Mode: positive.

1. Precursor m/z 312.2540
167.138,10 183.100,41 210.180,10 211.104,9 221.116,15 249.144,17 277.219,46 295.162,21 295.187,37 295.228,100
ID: Losses from the precursor: NH3 to 295.228. No confident formula. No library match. tR 72 s.

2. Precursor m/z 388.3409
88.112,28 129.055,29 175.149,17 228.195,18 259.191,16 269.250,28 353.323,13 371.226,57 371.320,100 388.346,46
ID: By mass alone: 129.055 C6H9O3+, 88.112 C5H14N+. No confident formula. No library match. tR 82 s.

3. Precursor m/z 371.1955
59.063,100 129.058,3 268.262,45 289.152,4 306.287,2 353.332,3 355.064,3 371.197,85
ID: Ion formula C21H27N2O4+; adduct and structure open. Another ion of the same compound would help confirm this. tR 60 s.

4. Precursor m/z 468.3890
88.113,5 89.062,4 111.092,6 133.087,10 177.109,4 177.116,4 283.176,50 [C12H27O7+] 433.335,3 451.365,18 [C24H51O7+ (NH3 lost)] 468.391,100 [C24H54NO7+ precursor]
ID: Ion formula probably C24H54NO7+. The call may need more than this one scan. Confidence 0.72. tR 144 s.

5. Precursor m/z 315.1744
91.055,18 [C7H7+] 115.054,10 [C9H7+] 117.069,100 [C9H9+] 193.101,3 195.116,4 280.237,10 297.190,4 298.245,7 298.277,4 315.175,60 [C23H23O+ precursor]
ID: Ion formula probably C23H23O+. Confidence 0.78. tR 90 s.

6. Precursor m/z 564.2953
119.086,27 [C9H11+] 133.063,6 133.091,4 279.121,11 365.307,6 413.195,12 [C24H29O6+] 504.230,3 547.270,100 [C33H39O7+ (NH3 lost)] 547.310,9 564.298,79 [C33H42NO7+ precursor]
ID: Ion formula probably C33H42NO7+. Confidence 0.57. tR 92 s.

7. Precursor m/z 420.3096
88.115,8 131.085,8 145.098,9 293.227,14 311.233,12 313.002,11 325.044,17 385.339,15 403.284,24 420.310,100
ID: Ion formula probably C25H42NO4+. tR 128 s.

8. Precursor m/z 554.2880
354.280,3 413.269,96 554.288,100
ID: Losses from the precursor: C2H8NO4P to 413.269. No confident formula. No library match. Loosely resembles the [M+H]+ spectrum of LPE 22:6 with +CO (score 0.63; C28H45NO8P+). tR 75 s.

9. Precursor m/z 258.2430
88.115,8 157.020,9 212.242,5 223.171,9 230.248,55 [C14H32NO+ (CO lost)] 240.232,20 [C15H30NO+ (H2O lost)] 241.146,5 241.179,13 241.218,4 258.243,100 [C15H32NO2+ precursor]
ID: Likely formula C15H31NO2 ([M+H]+, ion C15H32NO2+). This scan alone may not settle the call. Confidence 0.81. tR 74 s.
Ranked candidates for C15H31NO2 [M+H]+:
  10-hydroxy-N-pentyldecanamide, CCCCCNC(=O)CCCCCCCCCO 16%
  NAE 13:0, CCCCCCCCCCCCC(=O)NCCO 6%
  CC(C)CCNC(=O)CCCCCCCCCO 5%
  other 73%

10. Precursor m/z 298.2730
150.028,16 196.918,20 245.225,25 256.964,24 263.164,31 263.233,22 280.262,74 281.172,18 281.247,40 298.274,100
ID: Ion formula C18H36NO2+; adduct and structure open. tR 72 s.

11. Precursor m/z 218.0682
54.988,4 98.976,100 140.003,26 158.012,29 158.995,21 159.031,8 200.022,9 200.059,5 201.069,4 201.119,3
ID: Likely calcium adduct ion: CaC7H16NO4+. Confidence 0.62. tR 67 s.

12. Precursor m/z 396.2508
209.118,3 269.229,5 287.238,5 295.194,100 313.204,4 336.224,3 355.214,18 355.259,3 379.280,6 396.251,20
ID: Ranked ion formulas (unconfirmed): C25H34NO3+ 0.16. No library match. tR 133 s.

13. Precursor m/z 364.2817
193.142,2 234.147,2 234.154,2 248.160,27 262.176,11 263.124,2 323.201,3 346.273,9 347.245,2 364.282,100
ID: No confident formula. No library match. tR 80 s.

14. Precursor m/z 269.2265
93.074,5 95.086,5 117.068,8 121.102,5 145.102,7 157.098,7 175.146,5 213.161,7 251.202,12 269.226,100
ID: Ion formula probably C20H29+. tR 145 s.

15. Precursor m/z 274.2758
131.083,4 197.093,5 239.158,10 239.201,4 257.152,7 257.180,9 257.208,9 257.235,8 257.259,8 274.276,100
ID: Ion formula probably C16H36NO2+. This scan alone may not settle the call. tR 135 s.

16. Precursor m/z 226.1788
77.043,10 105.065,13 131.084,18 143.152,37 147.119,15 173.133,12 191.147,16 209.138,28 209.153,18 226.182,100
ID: Ion formula probably C13H24NO2+. This scan alone may not settle the call. tR 140 s.

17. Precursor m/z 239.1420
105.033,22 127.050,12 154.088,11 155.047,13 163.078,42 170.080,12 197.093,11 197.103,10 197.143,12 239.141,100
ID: No confident formula. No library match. tR 150 s.

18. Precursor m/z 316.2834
88.114,6 147.120,6 245.223,13 253.251,7 263.236,19 [C18H31O+ (2 H2O + NH3 lost)] 281.247,100 [C18H33O2+ (H2O + NH3 lost)] 299.185,7 299.225,13 299.258,56 [C18H35O3+ (NH3 lost)] 316.284,28 [C18H38NO3+ precursor]
ID: Ion formula probably C18H38NO3+. Another ion of the same compound would help confirm this. Confidence 0.65. tR 62 s.

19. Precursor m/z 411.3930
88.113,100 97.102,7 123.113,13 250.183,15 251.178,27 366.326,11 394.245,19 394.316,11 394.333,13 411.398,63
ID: By mass alone: 97.102 C7H13+, 88.113 C5H14N+. Ranked ion formulas (unconfirmed): C25H51N2O2+ 0.29. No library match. tR 86 s.

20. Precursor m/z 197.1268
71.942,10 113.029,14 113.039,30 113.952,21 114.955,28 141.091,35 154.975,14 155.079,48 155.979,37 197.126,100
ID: Losses from the precursor: C3H6 to 155.079. No confident formula. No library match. tR 85 s.

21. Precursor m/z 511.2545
104.106,4 184.073,4 213.003,6 [C8H5O7+] 353.262,4 377.195,24 [C21H29O6+] 391.206,3 451.235,100 [C24H35O8+ (C2H4O2 lost)] 511.254,41 [C26H39O10+ precursor]
ID: Ion formula probably C26H39O10+. The call may need more than this one scan. Confidence 0.57. tR 161 s.

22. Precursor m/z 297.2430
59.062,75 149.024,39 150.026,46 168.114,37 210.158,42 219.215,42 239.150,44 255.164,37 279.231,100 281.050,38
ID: Ion formula probably C18H33O3+. tR 85 s.

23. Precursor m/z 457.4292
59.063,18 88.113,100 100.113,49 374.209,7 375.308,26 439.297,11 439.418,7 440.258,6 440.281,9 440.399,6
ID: By mass alone: 100.113 C6H14N+. No confident formula. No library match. tR 124 s.

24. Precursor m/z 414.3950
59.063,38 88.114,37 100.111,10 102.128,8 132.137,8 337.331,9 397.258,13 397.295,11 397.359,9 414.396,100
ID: By mass alone: 102.128 C6H16N+, 100.111 C6H14N+. No confident formula. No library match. tR 159 s.

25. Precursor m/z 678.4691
184.073,18 [C5H15NO4P+] 239.237,1 [C16H31O+] 313.275,9 [C19H37O3+] 331.285,14 [C19H39O4+] 348.312,9 [C19H42NO4+] 493.202,1 549.263,1 605.316,1 661.389,2 678.470,100 [C35H69NO9P+ precursor]
ID: Probably PS O-29:1, C35H68NO9P, as [M+H]+. Confidence 0.85. tR 162 s.

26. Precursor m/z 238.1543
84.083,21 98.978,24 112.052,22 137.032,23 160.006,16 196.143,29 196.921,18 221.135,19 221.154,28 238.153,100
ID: No confident formula. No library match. tR 72 s.

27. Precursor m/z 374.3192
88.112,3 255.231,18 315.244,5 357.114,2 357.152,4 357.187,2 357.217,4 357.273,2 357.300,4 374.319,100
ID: By mass alone: 88.112 C5H14N+. No confident formula. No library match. tR 61 s.

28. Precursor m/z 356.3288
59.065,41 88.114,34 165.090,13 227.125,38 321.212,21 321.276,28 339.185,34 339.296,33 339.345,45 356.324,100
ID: No confident formula. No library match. tR 77 s.

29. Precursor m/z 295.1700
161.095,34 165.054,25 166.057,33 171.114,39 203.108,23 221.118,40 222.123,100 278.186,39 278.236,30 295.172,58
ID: No confident formula. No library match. tR 62 s.

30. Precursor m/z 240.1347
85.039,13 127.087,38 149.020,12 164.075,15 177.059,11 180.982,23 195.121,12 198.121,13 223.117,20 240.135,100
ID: By mass alone: 127.087 C6H11N2O+, 85.039 C3H5N2O+. No confident formula. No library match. tR 150 s.

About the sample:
Organism: Homo sapiens
Sample metadata: material: cultured cells; strain: GSC 8-11; genotype: ACADM knockdown (shACADM6)
Dataset: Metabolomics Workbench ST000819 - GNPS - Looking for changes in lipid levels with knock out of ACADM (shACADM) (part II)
Tags: Metabolomics Workbench, ST000819, MS analysis
Repository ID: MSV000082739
